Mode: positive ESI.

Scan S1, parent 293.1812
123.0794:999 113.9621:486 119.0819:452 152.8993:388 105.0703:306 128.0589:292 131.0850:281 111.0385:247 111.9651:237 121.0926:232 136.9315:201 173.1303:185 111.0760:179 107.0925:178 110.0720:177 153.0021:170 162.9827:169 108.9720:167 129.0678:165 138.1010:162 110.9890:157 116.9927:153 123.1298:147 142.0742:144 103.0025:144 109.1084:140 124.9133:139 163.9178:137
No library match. No formula scored well. tR 29.2 min.

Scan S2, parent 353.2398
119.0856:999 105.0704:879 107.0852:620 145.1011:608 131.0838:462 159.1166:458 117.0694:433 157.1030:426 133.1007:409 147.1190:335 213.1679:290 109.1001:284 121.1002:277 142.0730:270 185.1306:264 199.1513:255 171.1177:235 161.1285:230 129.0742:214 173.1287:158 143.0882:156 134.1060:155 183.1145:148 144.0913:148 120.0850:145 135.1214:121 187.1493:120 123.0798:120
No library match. No formula scored well. By mass alone: 145.1011 C11H13+, 133.1007 C10H13+, 121.1002 C9H13+, 119.0856 C9H11+, 117.0694 C9H9+, 109.1001 C8H13+, 107.0852 C8H11+, 105.0704 C8H9+. tR 29.4 min.

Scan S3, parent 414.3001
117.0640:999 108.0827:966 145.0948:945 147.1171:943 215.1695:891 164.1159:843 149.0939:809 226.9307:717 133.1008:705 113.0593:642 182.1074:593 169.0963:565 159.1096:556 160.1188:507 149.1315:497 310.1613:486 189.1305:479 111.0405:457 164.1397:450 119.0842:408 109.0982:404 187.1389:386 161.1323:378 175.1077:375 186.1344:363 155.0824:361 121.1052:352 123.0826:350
Tentative composition C26H40NO3+. Much of the strong signal is not assigned to this ion. tR 29.6 min.

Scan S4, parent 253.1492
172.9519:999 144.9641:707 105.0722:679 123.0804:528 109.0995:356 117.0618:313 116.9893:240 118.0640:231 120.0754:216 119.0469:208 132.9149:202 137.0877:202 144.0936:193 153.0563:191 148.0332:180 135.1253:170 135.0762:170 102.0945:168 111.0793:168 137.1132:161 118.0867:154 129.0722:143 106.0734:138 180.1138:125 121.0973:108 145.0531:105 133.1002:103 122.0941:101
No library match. No formula scored well. By mass alone: 118.0867 C5H12NO2+. tR 29.7 min.

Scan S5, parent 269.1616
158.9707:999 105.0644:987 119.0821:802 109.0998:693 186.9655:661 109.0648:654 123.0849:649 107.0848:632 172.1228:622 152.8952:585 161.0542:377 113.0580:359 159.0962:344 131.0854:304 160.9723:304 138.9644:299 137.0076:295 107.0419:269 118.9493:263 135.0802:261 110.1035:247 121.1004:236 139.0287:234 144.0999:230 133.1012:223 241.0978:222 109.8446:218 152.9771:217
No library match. No formula scored well. By mass alone: 133.1012 C10H13+, 131.0854 C10H11+, 121.1004 C9H13+, 109.0648 C7H9O+, 107.0848 C8H11+. tR 29.7 min.

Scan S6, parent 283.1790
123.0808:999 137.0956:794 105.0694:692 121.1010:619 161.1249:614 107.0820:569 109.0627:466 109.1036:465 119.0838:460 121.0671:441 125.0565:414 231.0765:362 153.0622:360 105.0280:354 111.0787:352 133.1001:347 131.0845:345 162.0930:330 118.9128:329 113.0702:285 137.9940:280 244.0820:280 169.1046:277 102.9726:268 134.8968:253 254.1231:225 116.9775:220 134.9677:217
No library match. Formula candidates: C18H23N2O+, score 0.08. By mass alone: 133.1001 C10H13+, 131.0845 C10H11+, 121.1010 C9H13+, 113.0702 C5H9N2O+, 105.0694 C8H9+. tR 30.0 min.

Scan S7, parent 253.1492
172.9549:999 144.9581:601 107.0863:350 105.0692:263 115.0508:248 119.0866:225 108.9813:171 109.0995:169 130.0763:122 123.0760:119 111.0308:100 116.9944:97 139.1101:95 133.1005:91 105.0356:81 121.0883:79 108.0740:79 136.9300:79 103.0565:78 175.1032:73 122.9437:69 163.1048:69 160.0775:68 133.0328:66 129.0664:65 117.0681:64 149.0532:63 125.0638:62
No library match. No formula scored well. tR 30.6 min.

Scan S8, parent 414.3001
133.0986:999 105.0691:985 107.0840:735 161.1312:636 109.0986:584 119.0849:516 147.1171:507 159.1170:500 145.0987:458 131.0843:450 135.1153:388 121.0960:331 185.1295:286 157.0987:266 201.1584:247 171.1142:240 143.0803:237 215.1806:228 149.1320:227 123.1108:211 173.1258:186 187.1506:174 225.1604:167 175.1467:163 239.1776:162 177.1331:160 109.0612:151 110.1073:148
Ion formula C26H40NO3+; adduct and structure open. Much of the strong signal is not assigned to this ion. tR 30.7 min.

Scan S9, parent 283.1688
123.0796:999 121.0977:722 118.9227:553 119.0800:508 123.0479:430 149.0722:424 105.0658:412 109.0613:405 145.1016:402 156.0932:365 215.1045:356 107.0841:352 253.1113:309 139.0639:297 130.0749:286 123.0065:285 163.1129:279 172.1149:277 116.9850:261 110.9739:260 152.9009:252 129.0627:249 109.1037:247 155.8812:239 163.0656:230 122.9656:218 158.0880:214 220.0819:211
Tentative composition C19H23O2+. Much of the strong signal is not assigned to this ion. tR 30.8 min.

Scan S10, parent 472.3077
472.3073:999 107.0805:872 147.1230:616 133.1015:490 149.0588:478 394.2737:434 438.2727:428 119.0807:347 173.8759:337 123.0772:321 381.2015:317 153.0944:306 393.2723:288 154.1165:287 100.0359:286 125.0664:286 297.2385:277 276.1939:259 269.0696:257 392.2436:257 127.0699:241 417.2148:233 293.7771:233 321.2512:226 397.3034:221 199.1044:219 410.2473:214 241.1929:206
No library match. No formula scored well. By mass alone: 147.1230 C5H15N4O+, 133.1015 C10H13+, 119.0807 C4H11N2O2+, 107.0805 C3H11N2O2+. tR 30.9 min.

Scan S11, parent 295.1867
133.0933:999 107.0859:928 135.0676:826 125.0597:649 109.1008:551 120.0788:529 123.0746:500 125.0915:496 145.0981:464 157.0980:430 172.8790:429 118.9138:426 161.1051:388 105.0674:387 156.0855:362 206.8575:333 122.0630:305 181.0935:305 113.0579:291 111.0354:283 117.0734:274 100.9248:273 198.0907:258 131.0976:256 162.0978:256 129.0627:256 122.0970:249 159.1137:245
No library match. No formula scored well. By mass alone: 109.1008 C8H13+. tR 31.3 min.

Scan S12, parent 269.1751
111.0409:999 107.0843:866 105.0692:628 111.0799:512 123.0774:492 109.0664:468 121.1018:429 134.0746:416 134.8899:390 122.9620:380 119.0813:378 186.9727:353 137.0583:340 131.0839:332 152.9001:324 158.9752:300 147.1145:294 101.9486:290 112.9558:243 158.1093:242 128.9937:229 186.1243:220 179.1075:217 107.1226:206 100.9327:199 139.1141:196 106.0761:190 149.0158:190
Tentative composition C15H25O4+. Much of the strong signal is not assigned to this ion. tR 31.5 min.

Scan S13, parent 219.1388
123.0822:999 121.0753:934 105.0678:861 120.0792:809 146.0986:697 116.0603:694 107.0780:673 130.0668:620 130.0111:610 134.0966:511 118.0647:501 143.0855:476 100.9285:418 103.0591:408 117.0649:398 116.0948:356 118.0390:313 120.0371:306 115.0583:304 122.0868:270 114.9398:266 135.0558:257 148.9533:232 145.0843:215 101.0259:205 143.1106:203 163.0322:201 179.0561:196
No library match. No formula scored well. By mass alone: 143.0855 C11H11+. tR 31.6 min.

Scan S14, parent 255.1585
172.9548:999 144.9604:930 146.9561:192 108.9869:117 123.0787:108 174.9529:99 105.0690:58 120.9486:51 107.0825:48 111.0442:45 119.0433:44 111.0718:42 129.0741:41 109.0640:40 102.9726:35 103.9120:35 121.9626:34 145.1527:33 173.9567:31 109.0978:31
Tentative composition C14H23O4+. This spectrum alone may not be enough to confirm it. Much of the strong signal is not assigned to this ion. tR 31.6 min.

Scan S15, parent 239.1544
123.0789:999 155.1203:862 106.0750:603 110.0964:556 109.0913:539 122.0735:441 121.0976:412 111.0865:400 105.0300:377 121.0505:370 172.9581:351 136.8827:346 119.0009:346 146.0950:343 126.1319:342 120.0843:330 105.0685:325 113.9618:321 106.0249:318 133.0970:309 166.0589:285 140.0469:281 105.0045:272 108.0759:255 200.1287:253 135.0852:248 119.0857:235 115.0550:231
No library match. No formula scored well. By mass alone: 133.0970 C5H13N2O2+, 119.0857 C9H11+. tR 31.7 min.

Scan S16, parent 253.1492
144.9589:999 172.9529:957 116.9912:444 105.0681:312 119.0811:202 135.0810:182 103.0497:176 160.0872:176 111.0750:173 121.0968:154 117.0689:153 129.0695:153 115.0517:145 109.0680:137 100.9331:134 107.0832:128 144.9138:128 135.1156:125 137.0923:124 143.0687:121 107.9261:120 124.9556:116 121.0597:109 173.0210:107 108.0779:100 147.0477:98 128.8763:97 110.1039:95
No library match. No formula scored well. By mass alone: 121.0968 C4H13N2O2+, 119.0811 C4H11N2O2+, 103.0497 C3H7N2O2+. tR 31.8 min.

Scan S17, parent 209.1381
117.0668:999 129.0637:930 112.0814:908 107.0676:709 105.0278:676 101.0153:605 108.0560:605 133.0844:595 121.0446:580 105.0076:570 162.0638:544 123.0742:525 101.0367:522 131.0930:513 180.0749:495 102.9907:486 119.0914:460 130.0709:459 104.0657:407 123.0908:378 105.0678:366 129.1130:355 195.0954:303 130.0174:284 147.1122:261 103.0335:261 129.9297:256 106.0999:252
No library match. No formula scored well. By mass alone: 147.1122 C6H15N2O2+, 129.1130 C5H13N4+. tR 31.8 min.

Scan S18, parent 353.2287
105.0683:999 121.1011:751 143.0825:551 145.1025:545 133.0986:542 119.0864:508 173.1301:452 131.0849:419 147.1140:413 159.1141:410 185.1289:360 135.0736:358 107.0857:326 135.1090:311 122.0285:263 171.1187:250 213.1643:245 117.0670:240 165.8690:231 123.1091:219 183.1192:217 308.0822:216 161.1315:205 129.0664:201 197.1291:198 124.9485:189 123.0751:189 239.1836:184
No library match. No formula scored well. By mass alone: 161.1315 C12H17+, 131.0849 C10H11+, 121.1011 C9H13+, 107.0857 C8H11+. tR 32.3 min.

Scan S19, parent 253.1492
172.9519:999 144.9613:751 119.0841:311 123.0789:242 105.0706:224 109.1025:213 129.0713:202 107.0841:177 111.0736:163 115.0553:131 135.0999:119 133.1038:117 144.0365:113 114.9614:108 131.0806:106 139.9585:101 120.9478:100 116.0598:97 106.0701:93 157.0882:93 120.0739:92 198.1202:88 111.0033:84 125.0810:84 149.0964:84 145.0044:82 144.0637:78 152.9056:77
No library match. No formula scored well. By mass alone: 131.0806 C5H11N2O2+. tR 32.3 min.

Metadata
Listed for the study as a whole: rat, mouse
Acquired on: 6530 QTOF/MS
Preparation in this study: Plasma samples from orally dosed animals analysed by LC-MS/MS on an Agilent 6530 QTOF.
Material: plasma
Project: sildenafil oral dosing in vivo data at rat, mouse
Tags: sildenafil, in vivo, oral dosing, rat, mouse
Accession: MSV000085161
